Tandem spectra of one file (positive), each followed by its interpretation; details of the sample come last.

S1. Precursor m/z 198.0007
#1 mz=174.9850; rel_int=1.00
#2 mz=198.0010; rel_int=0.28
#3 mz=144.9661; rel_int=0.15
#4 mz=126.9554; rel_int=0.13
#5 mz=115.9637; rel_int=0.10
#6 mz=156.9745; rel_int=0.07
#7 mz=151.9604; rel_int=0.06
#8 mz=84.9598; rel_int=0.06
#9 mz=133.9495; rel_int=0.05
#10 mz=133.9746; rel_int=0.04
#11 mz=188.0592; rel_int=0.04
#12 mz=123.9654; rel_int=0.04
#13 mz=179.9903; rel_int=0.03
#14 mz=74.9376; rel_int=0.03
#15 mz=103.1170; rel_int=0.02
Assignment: Likely inorganic or metal-containing ion. Retention time: 1.1 min.

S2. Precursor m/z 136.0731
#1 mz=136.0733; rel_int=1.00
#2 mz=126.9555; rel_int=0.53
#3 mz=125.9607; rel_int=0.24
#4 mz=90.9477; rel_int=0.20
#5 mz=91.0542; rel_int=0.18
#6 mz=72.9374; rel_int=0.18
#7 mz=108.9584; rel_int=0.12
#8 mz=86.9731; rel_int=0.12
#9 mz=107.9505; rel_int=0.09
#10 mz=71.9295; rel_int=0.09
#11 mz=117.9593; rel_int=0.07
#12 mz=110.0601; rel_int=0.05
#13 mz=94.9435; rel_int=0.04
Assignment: Not annotated. Retention time: 1.2 min.

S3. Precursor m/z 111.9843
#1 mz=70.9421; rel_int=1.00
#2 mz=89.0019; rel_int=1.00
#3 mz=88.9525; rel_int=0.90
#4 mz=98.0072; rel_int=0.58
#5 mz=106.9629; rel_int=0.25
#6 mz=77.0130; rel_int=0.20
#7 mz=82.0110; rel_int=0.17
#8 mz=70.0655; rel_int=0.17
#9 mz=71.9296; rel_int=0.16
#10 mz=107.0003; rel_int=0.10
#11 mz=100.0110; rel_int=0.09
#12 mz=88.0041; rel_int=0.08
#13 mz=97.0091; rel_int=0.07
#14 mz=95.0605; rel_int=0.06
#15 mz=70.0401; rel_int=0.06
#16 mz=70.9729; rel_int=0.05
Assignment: Not annotated. Retention time: 1.2 min.

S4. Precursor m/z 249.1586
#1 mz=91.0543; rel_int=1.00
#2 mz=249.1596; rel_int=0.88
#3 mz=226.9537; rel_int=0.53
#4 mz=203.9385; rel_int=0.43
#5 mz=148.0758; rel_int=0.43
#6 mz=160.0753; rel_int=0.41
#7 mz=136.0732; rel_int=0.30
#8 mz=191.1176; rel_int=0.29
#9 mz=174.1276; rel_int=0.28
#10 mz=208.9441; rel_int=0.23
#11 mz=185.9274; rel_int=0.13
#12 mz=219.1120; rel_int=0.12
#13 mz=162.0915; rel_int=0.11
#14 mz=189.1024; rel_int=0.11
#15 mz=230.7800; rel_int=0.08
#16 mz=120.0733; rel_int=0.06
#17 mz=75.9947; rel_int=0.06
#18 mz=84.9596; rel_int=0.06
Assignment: Losses from the precursor: C2H5NO2 to 174.1276. Retention time: 1.2 min.

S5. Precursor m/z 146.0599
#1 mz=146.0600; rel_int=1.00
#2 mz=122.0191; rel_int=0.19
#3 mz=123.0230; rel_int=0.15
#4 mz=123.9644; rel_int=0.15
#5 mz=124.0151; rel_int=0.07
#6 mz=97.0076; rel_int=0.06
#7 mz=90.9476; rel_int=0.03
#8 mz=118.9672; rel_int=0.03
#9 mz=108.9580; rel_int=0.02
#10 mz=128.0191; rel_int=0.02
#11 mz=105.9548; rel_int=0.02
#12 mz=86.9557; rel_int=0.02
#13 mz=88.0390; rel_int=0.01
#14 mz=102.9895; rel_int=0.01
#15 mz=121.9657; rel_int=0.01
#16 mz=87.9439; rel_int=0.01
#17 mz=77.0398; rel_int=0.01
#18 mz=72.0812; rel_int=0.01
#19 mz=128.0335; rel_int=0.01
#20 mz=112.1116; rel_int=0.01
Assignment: Ion formula probably C9H8NO+. This spectrum alone may not be enough to confirm it. Retention time: 1.2 min.

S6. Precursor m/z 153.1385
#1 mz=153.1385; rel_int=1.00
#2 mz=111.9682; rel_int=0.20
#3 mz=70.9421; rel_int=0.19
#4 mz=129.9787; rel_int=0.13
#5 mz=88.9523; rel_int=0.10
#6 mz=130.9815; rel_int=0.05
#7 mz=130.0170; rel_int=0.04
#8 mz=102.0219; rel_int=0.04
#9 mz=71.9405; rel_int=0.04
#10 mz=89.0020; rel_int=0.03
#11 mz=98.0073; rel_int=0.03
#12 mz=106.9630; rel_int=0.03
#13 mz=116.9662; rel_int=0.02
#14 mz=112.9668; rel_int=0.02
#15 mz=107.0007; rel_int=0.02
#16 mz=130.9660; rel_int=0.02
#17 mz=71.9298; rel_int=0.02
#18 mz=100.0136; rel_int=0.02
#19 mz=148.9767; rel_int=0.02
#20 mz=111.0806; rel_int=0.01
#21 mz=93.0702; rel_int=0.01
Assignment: Ion formula probably C9H17N2+. This spectrum alone may not be enough to confirm it. Retention time: 1.2 min.

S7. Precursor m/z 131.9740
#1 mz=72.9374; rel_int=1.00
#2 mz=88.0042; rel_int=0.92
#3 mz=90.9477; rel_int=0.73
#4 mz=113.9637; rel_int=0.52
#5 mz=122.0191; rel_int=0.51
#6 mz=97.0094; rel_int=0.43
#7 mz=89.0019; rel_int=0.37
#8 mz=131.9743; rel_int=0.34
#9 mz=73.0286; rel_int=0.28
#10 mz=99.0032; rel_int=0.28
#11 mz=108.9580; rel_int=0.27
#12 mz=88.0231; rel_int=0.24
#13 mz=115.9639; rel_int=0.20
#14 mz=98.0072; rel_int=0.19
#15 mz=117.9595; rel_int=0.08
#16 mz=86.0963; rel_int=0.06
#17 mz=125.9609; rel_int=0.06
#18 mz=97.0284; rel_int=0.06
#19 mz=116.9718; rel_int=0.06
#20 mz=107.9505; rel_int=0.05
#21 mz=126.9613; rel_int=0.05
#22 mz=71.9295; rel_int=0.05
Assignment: Likely iron adduct ion: FeC2H6NO2+. Retention time: 1.3 min.

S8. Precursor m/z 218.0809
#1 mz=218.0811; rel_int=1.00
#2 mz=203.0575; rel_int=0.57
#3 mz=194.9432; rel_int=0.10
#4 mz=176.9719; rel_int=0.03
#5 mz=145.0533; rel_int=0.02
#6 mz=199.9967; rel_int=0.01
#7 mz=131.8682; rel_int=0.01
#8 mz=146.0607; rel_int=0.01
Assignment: Ion C12H12NO3+, likely [M+H]+ of C12H11NO3; structure open. Retention time: 1.3 min.

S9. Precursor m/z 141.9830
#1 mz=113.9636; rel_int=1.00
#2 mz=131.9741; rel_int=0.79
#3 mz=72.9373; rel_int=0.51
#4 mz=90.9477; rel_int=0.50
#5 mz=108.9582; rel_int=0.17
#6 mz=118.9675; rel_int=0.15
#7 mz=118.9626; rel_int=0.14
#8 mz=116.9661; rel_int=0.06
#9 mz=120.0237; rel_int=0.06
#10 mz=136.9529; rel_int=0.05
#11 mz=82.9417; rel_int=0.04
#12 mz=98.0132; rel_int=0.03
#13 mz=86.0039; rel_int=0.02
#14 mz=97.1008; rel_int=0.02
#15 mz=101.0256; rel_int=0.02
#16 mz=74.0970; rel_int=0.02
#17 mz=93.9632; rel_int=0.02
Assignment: Likely inorganic or metal-containing ion. Retention time: 1.3 min.

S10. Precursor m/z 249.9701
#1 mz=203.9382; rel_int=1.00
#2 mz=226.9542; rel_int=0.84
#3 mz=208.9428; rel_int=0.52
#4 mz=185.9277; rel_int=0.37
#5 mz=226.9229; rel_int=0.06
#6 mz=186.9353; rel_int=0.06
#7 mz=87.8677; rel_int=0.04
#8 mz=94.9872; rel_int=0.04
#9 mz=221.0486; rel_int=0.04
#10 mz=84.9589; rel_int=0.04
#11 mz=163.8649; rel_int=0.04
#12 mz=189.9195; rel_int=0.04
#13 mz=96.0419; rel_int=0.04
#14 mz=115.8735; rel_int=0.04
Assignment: Likely inorganic or metal-containing ion. Retention time: 1.3 min.

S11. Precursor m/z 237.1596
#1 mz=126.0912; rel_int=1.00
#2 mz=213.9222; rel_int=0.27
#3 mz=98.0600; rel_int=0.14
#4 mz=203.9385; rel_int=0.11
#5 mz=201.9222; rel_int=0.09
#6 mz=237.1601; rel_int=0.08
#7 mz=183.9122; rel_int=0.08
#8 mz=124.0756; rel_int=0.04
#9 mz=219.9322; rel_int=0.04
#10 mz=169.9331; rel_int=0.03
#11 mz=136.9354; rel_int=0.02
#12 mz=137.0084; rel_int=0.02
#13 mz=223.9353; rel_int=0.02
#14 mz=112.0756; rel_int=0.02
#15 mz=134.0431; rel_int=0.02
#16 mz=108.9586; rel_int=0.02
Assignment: Ion formula probably C13H21N2O2+. Retention time: 1.3 min.

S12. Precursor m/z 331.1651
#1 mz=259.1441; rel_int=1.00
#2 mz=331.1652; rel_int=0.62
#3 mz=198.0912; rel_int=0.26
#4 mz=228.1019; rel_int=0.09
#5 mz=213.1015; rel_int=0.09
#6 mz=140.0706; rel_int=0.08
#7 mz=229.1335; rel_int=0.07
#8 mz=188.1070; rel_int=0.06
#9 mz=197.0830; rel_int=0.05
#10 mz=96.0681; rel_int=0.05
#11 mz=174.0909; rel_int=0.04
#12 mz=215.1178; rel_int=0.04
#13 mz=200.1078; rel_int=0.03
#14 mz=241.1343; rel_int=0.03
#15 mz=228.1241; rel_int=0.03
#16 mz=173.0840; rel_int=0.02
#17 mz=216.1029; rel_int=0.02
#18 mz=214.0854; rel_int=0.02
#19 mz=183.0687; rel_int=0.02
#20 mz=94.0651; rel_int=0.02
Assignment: Tentatively Quinocarcin, COc1cccc2c1C1COC3C4CC(C(=O)O)C(C(C2)N13)N4C (C18H22N2O4, [M+H]+). Retention time: 1.3 min.
Ranked candidates for C18H22N2O4 [M+H]+: Quinocarcin, COc1cccc2c1C1COC3C4CC(C(=O)O)C(C(C2)N13)N4C (57%); not listed (43%)

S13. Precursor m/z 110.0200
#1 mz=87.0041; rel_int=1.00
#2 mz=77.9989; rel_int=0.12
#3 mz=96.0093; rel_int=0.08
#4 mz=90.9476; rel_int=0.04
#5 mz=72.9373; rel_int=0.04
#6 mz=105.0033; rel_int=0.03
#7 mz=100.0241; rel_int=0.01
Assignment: Likely magnesium adduct ion: MgC2H4N3O+. Retention time: 1.3 min.

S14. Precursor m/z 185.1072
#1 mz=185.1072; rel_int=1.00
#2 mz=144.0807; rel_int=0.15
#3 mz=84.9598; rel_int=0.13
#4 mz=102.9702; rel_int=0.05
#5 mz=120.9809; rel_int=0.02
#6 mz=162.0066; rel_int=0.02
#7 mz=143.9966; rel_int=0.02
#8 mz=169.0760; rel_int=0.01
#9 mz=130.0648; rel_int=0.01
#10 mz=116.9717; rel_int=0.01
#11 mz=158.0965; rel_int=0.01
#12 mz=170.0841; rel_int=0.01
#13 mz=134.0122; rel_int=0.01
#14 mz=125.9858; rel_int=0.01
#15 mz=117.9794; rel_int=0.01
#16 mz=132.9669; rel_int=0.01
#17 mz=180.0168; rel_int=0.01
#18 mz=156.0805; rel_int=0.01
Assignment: Ion formula C12H13N2+; adduct and structure open. Retention time: 1.4 min.

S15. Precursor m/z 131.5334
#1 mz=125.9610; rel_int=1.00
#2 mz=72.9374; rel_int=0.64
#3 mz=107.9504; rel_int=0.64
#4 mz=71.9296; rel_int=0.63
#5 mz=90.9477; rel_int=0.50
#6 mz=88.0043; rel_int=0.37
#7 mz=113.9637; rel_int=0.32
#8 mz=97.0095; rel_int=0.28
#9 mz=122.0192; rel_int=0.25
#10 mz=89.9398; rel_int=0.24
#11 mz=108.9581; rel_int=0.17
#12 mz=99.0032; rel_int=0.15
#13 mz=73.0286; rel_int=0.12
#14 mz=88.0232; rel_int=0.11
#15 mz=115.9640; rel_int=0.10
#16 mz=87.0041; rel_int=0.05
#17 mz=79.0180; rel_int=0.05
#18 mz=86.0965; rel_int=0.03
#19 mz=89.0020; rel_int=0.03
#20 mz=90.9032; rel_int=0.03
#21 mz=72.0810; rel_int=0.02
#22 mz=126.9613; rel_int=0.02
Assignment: Likely inorganic or metal-containing ion. Retention time: 1.4 min.

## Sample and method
Mass spectrometer: Q Exactive
Preparation in this study: Natural products mixture analysed on a Q Exactive with a 10 cm C18 column.
Study design: A mixture of natural products from the NIH collection was analysed by LC-MS on a Q Exactive.
Method: Q Exactive, C18 column 10 cm
Material: NIH natural products mixture
Data set: NIH NP mixture UV
